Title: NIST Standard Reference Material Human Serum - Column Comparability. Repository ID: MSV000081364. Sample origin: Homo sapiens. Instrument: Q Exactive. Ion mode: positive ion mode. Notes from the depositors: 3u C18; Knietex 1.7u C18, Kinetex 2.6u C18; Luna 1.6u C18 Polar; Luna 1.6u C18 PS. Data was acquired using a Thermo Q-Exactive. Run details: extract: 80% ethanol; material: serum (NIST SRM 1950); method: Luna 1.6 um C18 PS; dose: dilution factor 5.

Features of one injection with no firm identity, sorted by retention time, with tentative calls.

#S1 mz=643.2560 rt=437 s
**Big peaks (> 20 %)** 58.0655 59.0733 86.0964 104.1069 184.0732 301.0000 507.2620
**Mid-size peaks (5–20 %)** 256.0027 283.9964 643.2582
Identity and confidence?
Not annotated.

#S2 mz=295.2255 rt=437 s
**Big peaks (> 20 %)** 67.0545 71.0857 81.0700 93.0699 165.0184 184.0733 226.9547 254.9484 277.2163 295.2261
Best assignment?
Unassigned.

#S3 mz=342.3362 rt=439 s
**Big peaks (> 20 %)** 283.2627 [C18H35O2+ (loss of C3H9N)] 342.3368 [C21H44NO2+ (precursor)]
**Mid-size peaks (5–20 %)** 224.8990 284.2656
**Small peaks (≤ 5 %)** 69.9208 95.0852 146.8903 231.7972 278.9692
What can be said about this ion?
[M]+ of C21H44NO2; probably hexadecanoylcholine, CCCCCCCCCCCCCCCC(=O)OCC[N+](C)(C)C or a near isomer. Likely class: Organonitrogen compounds.
Structure candidates for C21H44NO2 [M]+, most likely first: 72% hexadecanoylcholine, CCCCCCCCCCCCCCCC(=O)OCC[N+](C)(C)C; 28% none of these

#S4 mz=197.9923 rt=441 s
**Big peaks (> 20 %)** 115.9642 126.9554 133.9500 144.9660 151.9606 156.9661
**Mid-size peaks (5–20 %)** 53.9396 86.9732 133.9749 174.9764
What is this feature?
Reads as inorganic or metal-containing ion.

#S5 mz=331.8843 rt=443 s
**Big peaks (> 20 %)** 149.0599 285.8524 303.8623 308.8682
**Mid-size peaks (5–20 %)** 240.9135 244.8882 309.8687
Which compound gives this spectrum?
Reads as inorganic or metal-containing ion.

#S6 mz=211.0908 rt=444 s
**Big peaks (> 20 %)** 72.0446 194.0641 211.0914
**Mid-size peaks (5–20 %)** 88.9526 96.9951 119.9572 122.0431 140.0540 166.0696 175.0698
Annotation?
Mass differences fit NH3 to 194.0641, 2 H2O to 175.0698, CH3NO to 166.0696.

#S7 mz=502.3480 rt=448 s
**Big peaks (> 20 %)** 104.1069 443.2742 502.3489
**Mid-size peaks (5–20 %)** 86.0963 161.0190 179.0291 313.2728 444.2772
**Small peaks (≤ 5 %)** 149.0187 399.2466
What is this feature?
Mass differences fit C3H9N to 443.2742.

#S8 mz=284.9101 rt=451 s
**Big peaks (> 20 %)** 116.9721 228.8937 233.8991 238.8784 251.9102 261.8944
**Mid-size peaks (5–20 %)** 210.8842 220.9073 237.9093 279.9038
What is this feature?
Reads as inorganic or metal-containing ion.

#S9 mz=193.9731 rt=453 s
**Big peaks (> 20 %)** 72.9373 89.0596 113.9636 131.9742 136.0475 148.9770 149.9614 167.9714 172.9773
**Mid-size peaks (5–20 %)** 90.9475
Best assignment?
Reads as inorganic or metal-containing ion.

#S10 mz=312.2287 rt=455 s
**Big peaks (> 20 %)** 98.9841 [H4O4P+]
**Mid-size peaks (5–20 %)** 57.0703 [C4H9+] 86.0964 155.0467 [C4H12O4P+] 184.0733 [C5H15NO4P+] 210.9202 211.1094 [C8H20O4P+] 240.0993 248.9001 266.9109
What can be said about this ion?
Best ion formula, uncertain: C14H35NO4P+. Likely class: Organic phosphoric acids and derivatives. A better scan would help confirm this.

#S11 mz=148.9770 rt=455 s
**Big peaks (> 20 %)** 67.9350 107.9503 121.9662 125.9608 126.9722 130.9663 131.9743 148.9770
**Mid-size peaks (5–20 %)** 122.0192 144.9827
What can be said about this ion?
Reads as inorganic or metal-containing ion.

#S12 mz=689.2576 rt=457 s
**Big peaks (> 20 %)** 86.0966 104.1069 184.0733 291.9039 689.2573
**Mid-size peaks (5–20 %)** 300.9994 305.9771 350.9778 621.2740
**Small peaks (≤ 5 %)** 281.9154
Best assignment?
Unassigned.

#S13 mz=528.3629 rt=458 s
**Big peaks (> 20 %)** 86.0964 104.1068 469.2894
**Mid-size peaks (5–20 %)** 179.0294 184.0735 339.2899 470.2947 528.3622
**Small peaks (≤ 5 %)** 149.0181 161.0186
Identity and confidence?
Mass differences fit C3H9N to 469.2894.

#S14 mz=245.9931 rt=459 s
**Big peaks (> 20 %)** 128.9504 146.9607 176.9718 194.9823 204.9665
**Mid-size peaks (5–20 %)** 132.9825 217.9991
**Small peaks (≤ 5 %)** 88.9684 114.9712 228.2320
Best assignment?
Reads as inorganic or metal-containing ion.

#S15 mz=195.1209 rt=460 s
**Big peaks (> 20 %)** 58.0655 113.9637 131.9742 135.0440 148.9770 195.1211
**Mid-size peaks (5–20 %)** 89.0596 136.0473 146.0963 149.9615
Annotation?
Tentatively (4-carboxyphenyl)methyl-trimethylazanium, C[N+](C)(C)Cc1ccc(C(=O)O)cc1 (C11H16NO2, [M]+). What was isolated is the M+1 isotope of that ion.
